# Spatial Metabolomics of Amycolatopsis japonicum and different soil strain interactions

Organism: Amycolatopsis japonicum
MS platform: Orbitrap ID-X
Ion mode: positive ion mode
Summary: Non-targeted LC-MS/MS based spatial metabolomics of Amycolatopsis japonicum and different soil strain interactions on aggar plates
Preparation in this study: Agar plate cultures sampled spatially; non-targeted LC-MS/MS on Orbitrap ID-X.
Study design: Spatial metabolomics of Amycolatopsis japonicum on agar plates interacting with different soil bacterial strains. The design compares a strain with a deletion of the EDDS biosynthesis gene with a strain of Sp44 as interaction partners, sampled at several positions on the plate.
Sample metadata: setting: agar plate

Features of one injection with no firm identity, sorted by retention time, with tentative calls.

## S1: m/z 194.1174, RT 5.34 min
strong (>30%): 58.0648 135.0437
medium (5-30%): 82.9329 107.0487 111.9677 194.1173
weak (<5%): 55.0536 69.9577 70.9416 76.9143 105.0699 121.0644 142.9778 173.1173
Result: Tentatively (4-carboxyphenyl)methyl-trimethylazanium, C[N+](C)(C)Cc1ccc(C(=O)O)cc1 (C11H16NO2, [M]+). (p = 0.56).
Annotated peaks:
194.1173 = C11H16NO2+ (precursor)
135.0437 = C8H7O2+ (C3H9N lost)
121.0644 = C8H9O+ (C3H7NO lost)
107.0487 = C7H7O+ (C4H9NO lost)
105.0699 = C8H9+ (C3H7NO2 lost)
58.0648 = C3H8N+
55.0536 = C4H7+
Chance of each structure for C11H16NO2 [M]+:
(4-carboxyphenyl)methyl-trimethylazanium, C[N+](C)(C)Cc1ccc(C(=O)O)cc1 0.56
(3-carboxyphenyl)methyl-trimethylazanium, C[N+](C)(C)Cc1cccc(C(=O)O)c1 0.06
none of these 0.38

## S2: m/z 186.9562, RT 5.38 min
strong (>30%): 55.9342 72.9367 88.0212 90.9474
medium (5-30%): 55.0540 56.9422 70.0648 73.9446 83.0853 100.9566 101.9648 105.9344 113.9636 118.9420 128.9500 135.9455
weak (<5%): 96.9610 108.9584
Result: Likely inorganic or metal-containing ion. (p = 0.80)

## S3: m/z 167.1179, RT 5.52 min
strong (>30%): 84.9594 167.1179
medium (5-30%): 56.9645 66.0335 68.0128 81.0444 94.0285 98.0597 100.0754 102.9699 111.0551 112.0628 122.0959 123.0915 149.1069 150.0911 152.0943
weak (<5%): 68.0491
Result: Ion C9H15N2O+, likely [M+H]+ of C9H14N2O; structure open. (p = 0.88).
Annotated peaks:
167.1179 = C9H15N2O+ (precursor)
152.0943 = C8H12N2O+•
150.0911 = C9H12NO+ (NH3 lost)
149.1069 = C9H13N2+ (H2O lost)
123.0915 = C7H11N2+ (C2H4O lost)
122.0959 = C8H12N+ (CH3NO lost)
111.0551 = C5H7N2O+ (C4H8 lost)
100.0754 = C5H10NO+ (C4H5N lost)
98.0597 = C5H8NO+ (C4H7N lost)
94.0285 = C5H4NO+ (C4H11N lost)
81.0444 = C4H5N2+ (C5H10O lost)
68.0491 = C4H6N+ (C5H9NO lost)
68.0128 = C3H2NO+ (C6H13N lost)
66.0335 = C4H4N+

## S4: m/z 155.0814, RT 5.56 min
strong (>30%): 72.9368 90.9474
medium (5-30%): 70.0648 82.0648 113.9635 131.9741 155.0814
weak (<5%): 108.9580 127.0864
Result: Best ion formula, uncertain: C7H11N2O2+. Some main peaks are unassigned, so the spectrum may be mixed.

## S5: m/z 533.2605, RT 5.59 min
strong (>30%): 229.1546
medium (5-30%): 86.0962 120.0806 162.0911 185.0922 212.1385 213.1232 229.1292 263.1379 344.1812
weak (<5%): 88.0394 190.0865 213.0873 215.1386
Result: By mass alone: 120.0806 C8H10N+, 86.0962 C5H12N+. Commonly read as 120.0806 (phenylalanine immonium), though other structures fit. Tentative formulas, best first: C26H37N4O8+ 0.20. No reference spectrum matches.

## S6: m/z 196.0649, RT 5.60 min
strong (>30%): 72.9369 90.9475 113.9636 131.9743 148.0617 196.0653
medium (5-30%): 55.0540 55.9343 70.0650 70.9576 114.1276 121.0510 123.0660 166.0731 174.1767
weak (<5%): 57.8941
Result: Precursor loses CH4S to 148.0617. By mass alone: 148.0617 C6H6N5+, 123.0660 C5H7N4+, 121.0510 C5H5N4+, 70.0650 C4H8N+, 55.0540 C4H7+. No formula scored well. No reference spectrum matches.

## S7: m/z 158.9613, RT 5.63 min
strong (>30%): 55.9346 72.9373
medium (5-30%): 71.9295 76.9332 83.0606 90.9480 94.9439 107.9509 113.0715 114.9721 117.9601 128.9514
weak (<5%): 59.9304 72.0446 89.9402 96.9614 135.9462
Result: Likely inorganic or metal-containing ion. (p = 0.80)

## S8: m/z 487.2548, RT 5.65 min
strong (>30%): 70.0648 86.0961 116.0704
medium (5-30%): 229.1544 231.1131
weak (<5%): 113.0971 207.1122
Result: Best ion formula, uncertain: C25H35N4O6+. (p = 0.66).
Annotated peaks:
231.1131 = C13H15N2O2+
229.1544 = C11H21N2O3+
116.0704 = C5H10NO2+
86.0961 = C5H12N+
70.0648 = C4H8N+
Chance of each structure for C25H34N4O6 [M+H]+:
CC(C)CC(NC(=O)C(Cc1ccccc1)NC(=O)C1CCC(=O)N1)C(=O)N1CCCC1C(=O)O (in silico) 0.14
none of these 0.86

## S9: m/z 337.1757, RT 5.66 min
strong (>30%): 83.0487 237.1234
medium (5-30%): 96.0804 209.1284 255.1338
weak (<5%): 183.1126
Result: Ion C17H25N2O5+, likely [M+H]+ of C17H24N2O5; structure open. (p = 0.71).
Annotated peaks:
255.1338 = C12H19N2O4+ (C5H6O lost)
237.1234 = C12H17N2O3+
209.1284 = C11H17N2O2+
183.1126 = C9H15N2O2+
96.0804 = C6H10N+
83.0487 = C5H7O+

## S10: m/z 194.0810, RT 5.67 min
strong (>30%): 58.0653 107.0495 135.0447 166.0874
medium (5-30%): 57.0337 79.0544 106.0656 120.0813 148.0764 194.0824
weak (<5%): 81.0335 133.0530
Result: Ion C10H12NO3+, likely [M+H]+ of C10H11NO3; structure open. (p = 0.87).
Annotated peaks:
194.0824 = C10H12NO3+ (precursor)
148.0764 = C9H10NO+ (CH2O2 lost)
135.0447 = C8H7O2+ (C2H5NO lost)
120.0813 = C8H10N+ (C2H2O3 lost)
107.0495 = C7H7O+ (C3H5NO2 lost)
106.0656 = C7H8N+ (C3H4O3 lost)
81.0335 = C5H5O+
79.0544 = C6H7+
58.0653 = C3H8N+
57.0337 = C3H5O+
Chance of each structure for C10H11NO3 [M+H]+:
N-[(E)-2-(2,5-dihydroxyphenyl)ethenyl]-N-methylformamide, CN(C=O)C=Cc1cc(O)ccc1O 0.34
N-acetyl-alpha-phenylglycine, CC(=O)NC(C(=O)O)c1ccccc1 0.05
N-acetyldopamine quinone methide, CC(=O)NCC=C1C=CC(=O)C(O)=C1 0.04
none of these 0.57

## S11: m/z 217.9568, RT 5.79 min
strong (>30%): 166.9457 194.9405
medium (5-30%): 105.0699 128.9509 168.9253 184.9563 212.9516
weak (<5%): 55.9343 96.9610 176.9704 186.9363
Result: Likely inorganic or metal-containing ion. (p = 0.80)

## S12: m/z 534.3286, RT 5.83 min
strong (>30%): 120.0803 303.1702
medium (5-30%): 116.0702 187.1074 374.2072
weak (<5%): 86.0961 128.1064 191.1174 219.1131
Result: Best ion formula, uncertain: C27H44N5O6+. This ion alone may not settle the call. (p = 0.56).
Annotated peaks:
374.2072 = C20H28N3O4+
303.1702 = C17H23N2O3+
191.1174 = C11H15N2O+
187.1074 = C8H15N2O3+
128.1064 = C7H14NO+
120.0803 = C8H10N+
116.0702 = C5H10NO2+

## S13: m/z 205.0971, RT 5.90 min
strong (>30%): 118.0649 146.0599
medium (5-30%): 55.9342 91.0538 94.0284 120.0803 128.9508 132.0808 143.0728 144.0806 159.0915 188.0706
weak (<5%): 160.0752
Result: Ion C11H13N2O2+, likely [M+H]+ of C11H12N2O2; structure open. Class: Indoles and derivatives. (p = 0.95).
Annotated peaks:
188.0706 = C11H10NO2+ (NH3 lost)
160.0752 = C10H10NO+ (CH3NO lost)
159.0915 = C10H11N2+ (CH2O2 lost)
146.0599 = C9H8NO+ (C2H5NO lost)
144.0806 = C10H10N+ (CH3NO2 lost)
132.0808 = C9H10N+ (C2H3NO2 lost)
120.0803 = C8H10N+ (C3H3NO2 lost)
118.0649 = C8H8N+ (C3H5NO2 lost)
94.0284 = C5H4NO+
91.0538 = C7H7+
Chance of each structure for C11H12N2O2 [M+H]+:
Tryptophan, NC(Cc1c[nH]c2ccccc12)C(=O)O 0.30
none of these 0.70

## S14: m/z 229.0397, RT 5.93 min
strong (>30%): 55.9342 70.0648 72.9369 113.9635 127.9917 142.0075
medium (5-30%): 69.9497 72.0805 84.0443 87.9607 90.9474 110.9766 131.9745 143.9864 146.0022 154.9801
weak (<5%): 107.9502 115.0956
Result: Likely inorganic or metal-containing ion. (p = 0.80)

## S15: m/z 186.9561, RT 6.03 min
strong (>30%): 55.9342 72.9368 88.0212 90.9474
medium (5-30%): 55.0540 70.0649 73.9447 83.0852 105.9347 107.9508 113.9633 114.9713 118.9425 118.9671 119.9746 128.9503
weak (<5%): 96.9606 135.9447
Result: Likely inorganic or metal-containing ion. (p = 0.80)
